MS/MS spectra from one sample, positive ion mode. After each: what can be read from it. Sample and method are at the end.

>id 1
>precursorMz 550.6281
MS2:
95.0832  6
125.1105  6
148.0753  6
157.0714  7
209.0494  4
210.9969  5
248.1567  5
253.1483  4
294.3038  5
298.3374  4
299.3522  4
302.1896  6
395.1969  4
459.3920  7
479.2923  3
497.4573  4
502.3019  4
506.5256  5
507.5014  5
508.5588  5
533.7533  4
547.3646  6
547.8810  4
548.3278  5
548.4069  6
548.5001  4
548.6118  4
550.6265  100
Tentative composition C38H80N+. Retention 11.1 min.

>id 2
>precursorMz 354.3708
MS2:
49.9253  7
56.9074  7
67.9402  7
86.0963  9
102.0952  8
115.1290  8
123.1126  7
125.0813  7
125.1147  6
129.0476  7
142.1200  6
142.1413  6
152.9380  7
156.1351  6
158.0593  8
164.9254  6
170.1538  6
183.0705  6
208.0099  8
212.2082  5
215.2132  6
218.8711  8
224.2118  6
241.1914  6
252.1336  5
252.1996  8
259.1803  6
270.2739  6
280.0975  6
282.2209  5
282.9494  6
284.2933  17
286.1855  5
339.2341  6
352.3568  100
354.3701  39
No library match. Ranked ion formulas (unconfirmed): C23H48NO+ (score 0.12, explains 32%). By mass alone: 125.0813 C5H9N4+, 86.0963 C5H12N+. Retention 10.1 min.

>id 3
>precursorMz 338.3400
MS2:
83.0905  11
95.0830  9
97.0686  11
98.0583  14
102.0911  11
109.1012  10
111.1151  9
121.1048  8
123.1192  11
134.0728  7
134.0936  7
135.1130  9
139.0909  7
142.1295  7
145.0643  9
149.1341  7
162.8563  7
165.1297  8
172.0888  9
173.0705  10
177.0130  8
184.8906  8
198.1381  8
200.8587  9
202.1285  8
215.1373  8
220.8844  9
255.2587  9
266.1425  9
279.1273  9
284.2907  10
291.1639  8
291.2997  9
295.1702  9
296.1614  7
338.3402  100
Tentative composition C22H44NO+. A better scan would help confirm this. Retention 10.0 min.

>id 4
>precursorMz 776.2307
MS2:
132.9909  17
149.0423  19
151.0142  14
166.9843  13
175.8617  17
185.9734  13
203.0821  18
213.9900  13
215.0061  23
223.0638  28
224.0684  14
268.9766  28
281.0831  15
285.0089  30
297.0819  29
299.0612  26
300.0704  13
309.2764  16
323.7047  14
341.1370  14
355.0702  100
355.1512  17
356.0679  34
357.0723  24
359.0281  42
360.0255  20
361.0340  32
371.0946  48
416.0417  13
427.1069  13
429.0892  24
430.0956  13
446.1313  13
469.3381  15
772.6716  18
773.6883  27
Reads as siloxane background ion. A better scan would help confirm this. (p = 0.93). Retention 10.0 min.

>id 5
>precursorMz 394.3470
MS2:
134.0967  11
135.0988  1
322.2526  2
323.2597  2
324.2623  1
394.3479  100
[M+H]+ of C28H43N, probably DODPA, CC(C)(C)CC(C)(C)c1ccc(Nc2ccc(C(C)(C)CC(C)(C)C)cc2)cc1. Class: Benzene and substituted derivatives. (p = 0.71). Retention 10.0 min.
Peak formulas, by exact mass: 394.3479: C28H44N+ (precursor); 323.2597: C23H33N+•; 322.2526: C23H32N+ from *C(C)(C)c1ccc(Nc2ccc(C(C)(C)CC(C)(C)C)cc2)cc1; 134.0967: C9H12N+
Ranked candidates for C28H43N [M+H]+: DODPA, CC(C)(C)CC(C)(C)c1ccc(Nc2ccc(C(C)(C)CC(C)(C)C)cc2)cc1 0.71; CCCCCC(C)(C)c1ccc(Nc2ccc(C(C)(C)CCCCC)cc2)cc1 0.12; CCC(C)(C)C(C)(C)c1ccc(Nc2ccc(C(C)(C)C(C)(C)CC)cc2)cc1 0.04; not listed 0.13

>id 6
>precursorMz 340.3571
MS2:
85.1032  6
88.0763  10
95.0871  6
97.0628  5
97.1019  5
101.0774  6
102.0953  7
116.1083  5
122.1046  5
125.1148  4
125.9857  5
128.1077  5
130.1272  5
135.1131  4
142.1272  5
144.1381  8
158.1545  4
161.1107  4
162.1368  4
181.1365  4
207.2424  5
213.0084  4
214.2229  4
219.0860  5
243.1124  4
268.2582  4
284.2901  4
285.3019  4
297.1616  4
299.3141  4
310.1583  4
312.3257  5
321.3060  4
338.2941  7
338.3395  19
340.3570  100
Tentative composition C22H46NO+. Retention 10.1 min.

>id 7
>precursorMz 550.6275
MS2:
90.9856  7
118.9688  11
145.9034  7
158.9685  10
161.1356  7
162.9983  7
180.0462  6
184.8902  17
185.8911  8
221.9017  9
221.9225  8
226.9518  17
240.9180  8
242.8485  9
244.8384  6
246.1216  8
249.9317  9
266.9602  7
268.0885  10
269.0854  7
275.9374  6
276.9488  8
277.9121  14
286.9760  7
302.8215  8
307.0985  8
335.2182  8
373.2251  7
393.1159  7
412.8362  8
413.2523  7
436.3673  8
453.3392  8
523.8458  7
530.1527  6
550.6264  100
Tentative composition C38H80N+. Retention 14.0 min.

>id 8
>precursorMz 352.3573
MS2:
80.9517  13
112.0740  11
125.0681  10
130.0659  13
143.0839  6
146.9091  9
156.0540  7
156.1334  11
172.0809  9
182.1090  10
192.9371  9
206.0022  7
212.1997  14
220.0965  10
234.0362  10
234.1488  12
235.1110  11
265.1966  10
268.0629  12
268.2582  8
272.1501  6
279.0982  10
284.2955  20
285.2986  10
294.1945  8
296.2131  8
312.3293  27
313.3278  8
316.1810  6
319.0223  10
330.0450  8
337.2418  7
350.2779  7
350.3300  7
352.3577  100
Tentative composition C23H46NO+. A better scan would help confirm this. Retention 10.2 min.

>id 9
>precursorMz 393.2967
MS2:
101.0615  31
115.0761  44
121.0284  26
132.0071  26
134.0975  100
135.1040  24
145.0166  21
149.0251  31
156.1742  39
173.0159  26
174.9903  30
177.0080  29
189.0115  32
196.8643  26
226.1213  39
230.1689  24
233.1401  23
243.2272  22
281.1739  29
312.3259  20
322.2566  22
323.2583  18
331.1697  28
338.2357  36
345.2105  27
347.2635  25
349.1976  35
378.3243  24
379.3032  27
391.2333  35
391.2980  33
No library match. No confident formula. By mass alone: 156.1742 C10H22N+, 115.0761 C6H11O2+. Retention 10.9 min.

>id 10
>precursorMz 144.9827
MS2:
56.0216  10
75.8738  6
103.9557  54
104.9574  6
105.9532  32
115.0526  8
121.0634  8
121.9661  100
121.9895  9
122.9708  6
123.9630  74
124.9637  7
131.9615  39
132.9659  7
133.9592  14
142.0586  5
Reads as inorganic or metal-containing ion. (p = 0.80). Retention 11.3 min.

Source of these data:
MS platform: maXis
Material: 137 standards mixture
Method: maXis, positive mode
Dose: 1nM
Run type: standard
Title: 137 Standards maXis No Background Positive
Keywords: 137 Standards, Calibration Curve
